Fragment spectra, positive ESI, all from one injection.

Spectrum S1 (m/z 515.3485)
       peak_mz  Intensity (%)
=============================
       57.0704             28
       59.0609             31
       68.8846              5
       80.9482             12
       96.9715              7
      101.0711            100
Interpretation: Tentative composition C26H53NaO6P+. Another ion of the same compound would help confirm this. Retention time: 5.2 min.

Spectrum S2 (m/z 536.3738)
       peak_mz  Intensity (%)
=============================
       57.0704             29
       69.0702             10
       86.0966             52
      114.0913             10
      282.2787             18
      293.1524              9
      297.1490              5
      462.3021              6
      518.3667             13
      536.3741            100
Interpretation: Tentative composition C27H55NO7P+. This scan alone may not settle the call. (p = 0.71). Retention time: 5.2 min.
Annotated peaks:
m/z 536.3741 C27H55NO7P+ precursor
m/z 282.2787 C18H36NO+
m/z 114.0913 C6H12NO+
m/z 86.0966 C5H12N+
m/z 69.0702 C5H9+
m/z 57.0704 C4H9+

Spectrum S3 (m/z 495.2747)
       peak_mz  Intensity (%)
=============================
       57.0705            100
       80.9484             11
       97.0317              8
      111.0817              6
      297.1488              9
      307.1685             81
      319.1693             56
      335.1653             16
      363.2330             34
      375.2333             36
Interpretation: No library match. Candidate ion formulas, none certain: C30H39O6+ (80% of fragment height). Under C30H39O6+: assigned ions: 375.2333 C26H31O2+, 363.2330 C25H31O2+, 335.1653 C22H23O3+, 319.1693 C22H23O2+, 307.1685 C21H23O2+, 297.1488 C19H21O3+, 57.0705 C4H9+. Mass differences fit C5H8O4 to 363.2330. Retention time: 5.2 min.

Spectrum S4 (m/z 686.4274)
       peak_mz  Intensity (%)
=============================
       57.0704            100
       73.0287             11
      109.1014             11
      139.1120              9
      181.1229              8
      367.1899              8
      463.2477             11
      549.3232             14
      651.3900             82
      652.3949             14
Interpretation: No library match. No confident formula. Mass differences fit H2O + NH3 to 651.3900. Low-mass fragments fit 139.1120 C9H15O+, 109.1014 C8H13+, 73.0287 C3H5O2+, 57.0704 C4H9+. Retention time: 5.3 min.

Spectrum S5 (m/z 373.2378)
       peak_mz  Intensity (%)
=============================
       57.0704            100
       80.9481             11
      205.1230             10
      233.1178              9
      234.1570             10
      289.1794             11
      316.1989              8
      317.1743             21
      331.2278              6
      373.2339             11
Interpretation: Likely formula C23H32O4 ([M+H]+, ion C23H33O4+). (p = 0.84). Retention time: 5.3 min.
Annotated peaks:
m/z 373.2339 C23H33O4+ precursor
m/z 331.2278 C21H31O3+ loss of C2H2O
m/z 317.1743 C19H25O4+ loss of C4H8
m/z 289.1794 C18H25O3+ loss of C5H8O
m/z 233.1178 C14H17O3+
m/z 205.1230 C13H17O2+
m/z 57.0704 C4H9+

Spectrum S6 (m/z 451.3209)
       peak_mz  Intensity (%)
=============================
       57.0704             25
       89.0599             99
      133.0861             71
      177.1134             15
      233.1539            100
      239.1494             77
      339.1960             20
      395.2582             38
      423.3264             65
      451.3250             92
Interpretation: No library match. No confident formula. Mass differences fit CO to 423.3264, C4H8 to 395.2582. Low-mass fragments fit 89.0599 C4H9O2+, 57.0704 C4H9+. Possible markers: 89.0599 (polyethylene glycol unit). Retention time: 5.4 min.

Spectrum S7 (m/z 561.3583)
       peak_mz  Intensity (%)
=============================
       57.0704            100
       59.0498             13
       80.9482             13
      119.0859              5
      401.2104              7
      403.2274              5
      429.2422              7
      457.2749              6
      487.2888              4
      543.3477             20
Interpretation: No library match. No confident formula. Mass differences fit H2O to 543.3477. Low-mass fragments fit 59.0498 C3H7O+, 57.0704 C4H9+. Retention time: 5.4 min.

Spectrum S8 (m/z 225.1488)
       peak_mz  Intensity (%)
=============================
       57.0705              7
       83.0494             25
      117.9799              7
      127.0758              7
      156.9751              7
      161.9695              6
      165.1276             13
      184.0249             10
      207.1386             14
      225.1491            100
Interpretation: Likely formula C13H20O3 ([M+H]+, ion C13H21O3+). (p = 0.90). Retention time: 5.4 min.
Annotated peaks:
m/z 225.1491 C13H21O3+ precursor
m/z 207.1386 C13H19O2+ loss of H2O
m/z 165.1276 C11H17O+ loss of C2H4O2
m/z 127.0758 C7H11O2+ loss of C6H10O
m/z 83.0494 C5H7O+
m/z 57.0705 C4H9+

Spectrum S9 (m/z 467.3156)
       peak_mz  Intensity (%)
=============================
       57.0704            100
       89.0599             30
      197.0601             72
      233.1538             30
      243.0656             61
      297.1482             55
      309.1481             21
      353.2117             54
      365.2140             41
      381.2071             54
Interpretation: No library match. No confident formula. Low-mass fragments fit 89.0599 C4H9O2+, 57.0704 C4H9+. Possible markers: 89.0599 (polyethylene glycol unit). Retention time: 5.6 min.

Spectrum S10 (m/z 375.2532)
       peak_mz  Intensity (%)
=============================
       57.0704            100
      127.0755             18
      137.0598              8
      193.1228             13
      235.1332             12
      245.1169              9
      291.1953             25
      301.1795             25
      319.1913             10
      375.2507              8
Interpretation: Likely formula C23H34O4 ([M+H]+, ion C23H35O4+). (p = 0.86). Retention time: 5.7 min.
Annotated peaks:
m/z 375.2507 C23H35O4+ precursor
m/z 319.1913 C19H27O4+ loss of C4H8
m/z 301.1795 C19H25O3+ loss of C4H10O
m/z 291.1953 C18H27O3+ loss of C5H8O
m/z 245.1169 C15H17O3+
m/z 235.1332 C14H19O3+
m/z 193.1228 C12H17O2+
m/z 137.0598 C8H9O2+
m/z 127.0755 C7H11O2+
m/z 57.0704 C4H9+

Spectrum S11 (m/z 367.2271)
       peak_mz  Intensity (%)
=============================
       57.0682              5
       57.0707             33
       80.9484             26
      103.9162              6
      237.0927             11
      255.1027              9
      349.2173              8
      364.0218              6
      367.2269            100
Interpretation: Tentative composition C24H31O3+. Retention time: 5.7 min.

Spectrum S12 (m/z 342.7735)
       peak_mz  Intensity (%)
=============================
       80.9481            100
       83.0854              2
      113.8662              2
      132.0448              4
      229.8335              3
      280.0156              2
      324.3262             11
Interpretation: Likely inorganic or metal-containing ion. (p = 0.65). Retention time: 5.7 min.

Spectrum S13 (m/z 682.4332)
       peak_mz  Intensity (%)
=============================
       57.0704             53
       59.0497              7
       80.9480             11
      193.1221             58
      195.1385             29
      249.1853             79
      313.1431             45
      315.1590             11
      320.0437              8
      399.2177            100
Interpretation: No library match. Candidate ion formulas, none certain: C40H60NO8+ (76% of fragment height). Low-mass fragments fit 59.0497 C3H7O+, 57.0704 C4H9+. Retention time: 5.8 min.

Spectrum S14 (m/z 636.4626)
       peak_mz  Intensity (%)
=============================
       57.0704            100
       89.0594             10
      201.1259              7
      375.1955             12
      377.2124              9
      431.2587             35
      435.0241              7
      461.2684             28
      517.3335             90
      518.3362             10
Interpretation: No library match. No confident formula. Low-mass fragments fit 89.0594 C4H9O2+, 57.0704 C4H9+. Retention time: 6.0 min.

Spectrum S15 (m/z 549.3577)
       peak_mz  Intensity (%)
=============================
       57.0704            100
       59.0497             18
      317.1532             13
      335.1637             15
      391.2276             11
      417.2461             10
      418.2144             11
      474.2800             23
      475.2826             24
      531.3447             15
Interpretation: Tentative composition C35H49O5+. (p = 0.64). Retention time: 6.1 min.
Annotated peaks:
m/z 531.3447 C35H47O4+ loss of H2O
m/z 475.2826 C31H39O4+ loss of C4H10O
m/z 418.2144 C27H30O4+•
m/z 391.2276 C26H31O3+
m/z 335.1637 C22H23O3+
m/z 317.1532 C22H21O2+
m/z 59.0497 C3H7O+
m/z 57.0704 C4H9+

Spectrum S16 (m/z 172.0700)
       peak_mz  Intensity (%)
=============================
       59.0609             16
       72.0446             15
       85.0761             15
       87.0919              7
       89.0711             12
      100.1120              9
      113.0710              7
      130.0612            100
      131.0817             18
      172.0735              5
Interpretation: Likely formula C6H9N3O3 ([M+H]+, ion C6H10N3O3+). (p = 0.88). Retention time: 8.2 min.
Annotated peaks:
m/z 172.0735 C6H10N3O3+ precursor
m/z 130.0612 C4H8N3O2+ loss of C2H2O
m/z 113.0710 C5H9N2O+ loss of CHNO2
m/z 89.0711 C3H9N2O+ loss of C3HNO2
m/z 85.0761 C4H9N2+ loss of C2HNO3
m/z 72.0446 C3H6NO+
m/z 59.0609 C2H7N2+

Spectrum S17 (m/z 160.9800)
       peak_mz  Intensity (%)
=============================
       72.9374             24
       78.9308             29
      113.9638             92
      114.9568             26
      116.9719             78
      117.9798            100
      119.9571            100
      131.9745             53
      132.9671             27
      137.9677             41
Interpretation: Likely inorganic or metal-containing ion. (p = 0.80). Retention time: 8.3 min.

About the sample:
Source given for the study: environmental samples
Mass spectrometer: Q Exactive
Preparation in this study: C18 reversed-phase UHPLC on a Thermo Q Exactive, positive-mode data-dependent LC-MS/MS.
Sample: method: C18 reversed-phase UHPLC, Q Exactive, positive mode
Title: EMP 500 Metabolomics
Keywords: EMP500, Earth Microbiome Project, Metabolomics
